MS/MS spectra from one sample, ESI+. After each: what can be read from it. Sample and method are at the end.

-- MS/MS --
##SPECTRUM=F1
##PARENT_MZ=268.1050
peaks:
84.080 : 33;
88.037 : 37;
91.004 : 34;
136.061 : 999 "C5H6N5+";
137.044 : 210 "C5H5N4O+";
152.058 : 100 "C7H8N2O2+•";
153.061 : 50;
154.100 : 36;
166.030 : 34;
188.091 : 37;
207.075 : 42;
223.061 : 36;
223.104 : 33;
268.104 : 394 "C10H14N5O4+ precursor"
Ion C10H14N5O4+, likely [M+H]+ of C10H13N5O4; structure open. Likely class: Purine nucleosides. Observed at 0.7 min.
Candidates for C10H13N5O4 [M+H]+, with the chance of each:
  Adenosine, Nc1ncnc2c1ncn2C1OC(CO)C(O)C1O (10%)
  2-(hydroxymethyl)-5-(2-imino-1H-purin-9-yl)oxolane-3,4-diol, N=c1nc2c(c[nH]1)ncn2C1OC(CO)C(O)C1O (3%)
  something else (87%)

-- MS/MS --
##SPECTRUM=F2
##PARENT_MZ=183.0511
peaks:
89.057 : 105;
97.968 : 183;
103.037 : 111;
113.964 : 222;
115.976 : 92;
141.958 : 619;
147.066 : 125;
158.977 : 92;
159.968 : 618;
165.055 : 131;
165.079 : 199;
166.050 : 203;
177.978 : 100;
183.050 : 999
Best ion formula, uncertain: C6H7N4O3+. This scan alone may not settle the call. Some main peaks are unassigned, so the spectrum may be mixed. Observed at 0.9 min.

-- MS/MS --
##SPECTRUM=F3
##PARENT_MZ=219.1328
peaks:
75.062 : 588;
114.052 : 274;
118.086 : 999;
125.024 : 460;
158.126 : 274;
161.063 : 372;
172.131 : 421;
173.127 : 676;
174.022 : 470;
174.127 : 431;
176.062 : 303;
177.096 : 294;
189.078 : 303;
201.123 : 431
Losses from the precursor: CH2O2 to 173.127. By mass alone: 118.086 C5H12NO2+. Observed at 0.6 min.

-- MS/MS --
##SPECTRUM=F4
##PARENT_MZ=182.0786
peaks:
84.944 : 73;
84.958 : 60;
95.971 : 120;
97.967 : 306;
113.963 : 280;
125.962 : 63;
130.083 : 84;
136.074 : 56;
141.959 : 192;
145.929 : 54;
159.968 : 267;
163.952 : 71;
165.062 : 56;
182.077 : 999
Reads as inorganic or metal-containing ion. This scan alone may not settle the call. Observed at 1.4 min.

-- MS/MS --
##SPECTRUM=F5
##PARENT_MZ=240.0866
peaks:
97.022 : 106;
101.056 : 176;
122.023 : 234 "C6H4NO2+";
124.072 : 80;
129.060 : 93;
140.033 : 999 "C6H6NO3+";
194.078 : 122;
196.099 : 91;
199.006 : 93;
213.998 : 83;
223.059 : 88 "C11H11O5+ (loss of NH3)";
231.114 : 83;
238.160 : 91;
240.085 : 628 "C11H14NO5+ precursor"
Ion C11H14NO5+, likely [M+H]+ of C11H13NO5; structure open. Observed at 0.7 min.

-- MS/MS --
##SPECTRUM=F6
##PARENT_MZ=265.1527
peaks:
100.075 : 188 "C5H10NO+";
120.080 : 628 "C8H10N+";
121.083 : 66;
131.048 : 27;
166.085 : 999 "C9H12NO2+ (loss of C5H9NO)";
167.087 : 133
Tentatively 2-(5-aminopentanoylamino)-3-phenylpropanoic acid, NCCCCC(=O)NC(Cc1ccccc1)C(=O)O or a related isomer (C14H20N2O3, [M+H]+). Likely class: Carboxylic acids and derivatives. Observed at 1.1 min.
Candidates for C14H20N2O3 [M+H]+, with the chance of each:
  2-(5-aminopentanoylamino)-3-phenylpropanoic acid, NCCCCC(=O)NC(Cc1ccccc1)C(=O)O (24%)
  2-(4-aminopentanoylamino)-3-phenylpropanoic acid, CC(N)CCC(=O)NC(Cc1ccccc1)C(=O)O (11%)
  2-[(4-amino-2-methylbutanoyl)amino]-3-phenylpropanoic acid, CC(CCN)C(=O)NC(Cc1ccccc1)C(=O)O (4%)
  something else (61%)

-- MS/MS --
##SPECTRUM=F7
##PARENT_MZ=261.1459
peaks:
84.080 : 95 "C5H10N+";
86.096 : 999 "C5H12N+";
129.100 : 92;
134.097 : 102;
146.095 : 153 "C10H12N+";
148.062 : 153 "C8H8N2O+•";
157.056 : 92;
160.135 : 116;
207.018 : 92;
208.034 : 95;
213.992 : 92;
216.111 : 106;
219.138 : 112;
221.884 : 109
Ion C11H21N2O5+, likely [M+H]+ of C11H20N2O5; structure open. Likely class: Carboxylic acids and derivatives. This scan alone may not settle the call. Observed at 0.8 min.

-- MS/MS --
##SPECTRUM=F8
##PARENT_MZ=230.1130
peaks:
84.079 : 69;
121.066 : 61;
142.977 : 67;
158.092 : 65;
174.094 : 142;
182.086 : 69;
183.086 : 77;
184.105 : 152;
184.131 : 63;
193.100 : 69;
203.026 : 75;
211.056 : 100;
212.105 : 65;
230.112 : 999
Best ion formula, uncertain: C9H16N3O4+. This ion alone may not settle the call. Observed at 0.8 min.

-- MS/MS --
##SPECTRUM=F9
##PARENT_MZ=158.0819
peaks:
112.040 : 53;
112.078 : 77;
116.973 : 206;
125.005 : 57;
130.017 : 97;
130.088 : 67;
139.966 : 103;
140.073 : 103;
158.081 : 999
Best ion formula, uncertain: C7H12NO3+. This scan alone may not settle the call. Observed at 1.3 min.

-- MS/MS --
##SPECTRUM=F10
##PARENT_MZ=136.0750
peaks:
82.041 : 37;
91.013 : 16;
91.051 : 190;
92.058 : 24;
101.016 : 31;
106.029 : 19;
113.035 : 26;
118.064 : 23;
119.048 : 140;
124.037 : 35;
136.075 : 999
Ion formula C8H10NO+; adduct and structure open. Possibly formed in the source. Observed at 0.6 min.

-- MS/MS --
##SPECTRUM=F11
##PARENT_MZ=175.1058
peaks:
118.086 : 999 "C5H12NO2+ (loss of C2H3NO)";
128.070 : 89 "C6H10NO2+ (loss of CH5NO)";
129.041 : 86;
129.101 : 647 "C6H13N2O+ (loss of CH2O2)";
130.047 : 65;
130.081 : 89;
130.109 : 75;
130.129 : 185;
131.033 : 99;
152.002 : 96;
156.098 : 82;
157.099 : 86;
175.109 : 82
Tentatively Gly-Val, CC(C)C(NC(=O)CN)C(=O)O or a related isomer (C7H14N2O3, [M+H]+). Likely class: Carboxylic acids and derivatives. Observed at 0.6 min.
Candidates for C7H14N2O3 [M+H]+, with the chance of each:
  Gly-Val, CC(C)C(NC(=O)CN)C(=O)O (58%)
  something else (42%)

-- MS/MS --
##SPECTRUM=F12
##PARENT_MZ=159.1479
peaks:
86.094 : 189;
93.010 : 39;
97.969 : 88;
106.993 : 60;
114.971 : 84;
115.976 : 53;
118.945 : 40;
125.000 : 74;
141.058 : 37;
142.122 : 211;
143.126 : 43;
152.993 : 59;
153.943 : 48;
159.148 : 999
Best ion formula, uncertain: C8H19N2O+. This scan alone may not settle the call. Observed at 0.7 min.

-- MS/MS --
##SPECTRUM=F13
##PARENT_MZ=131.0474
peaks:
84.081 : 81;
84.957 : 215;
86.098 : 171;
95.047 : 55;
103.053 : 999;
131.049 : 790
Losses from the precursor: CO to 103.053. By mass alone: 103.053 C8H7+. Observed at 1.1 min.

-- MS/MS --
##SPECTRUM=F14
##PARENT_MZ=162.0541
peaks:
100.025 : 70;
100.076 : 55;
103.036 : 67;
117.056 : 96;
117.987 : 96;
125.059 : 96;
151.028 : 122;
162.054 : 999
Best ion formula, uncertain: C9H8NO2+. This scan alone may not settle the call. Observed at 0.8 min.

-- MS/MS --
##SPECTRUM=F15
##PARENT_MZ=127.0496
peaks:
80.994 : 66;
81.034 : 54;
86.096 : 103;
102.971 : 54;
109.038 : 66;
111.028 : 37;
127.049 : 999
Ion C5H7N2O2+, likely [M+H]+ of C5H6N2O2; structure open. Observed at 0.6 min.

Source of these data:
Organism: Homo sapiens
Mass spectrometer: maXis impact HD
Sample: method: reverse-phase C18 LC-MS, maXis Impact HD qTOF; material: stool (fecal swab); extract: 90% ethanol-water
Data set: American Gut Phase 1 - Metabolomics
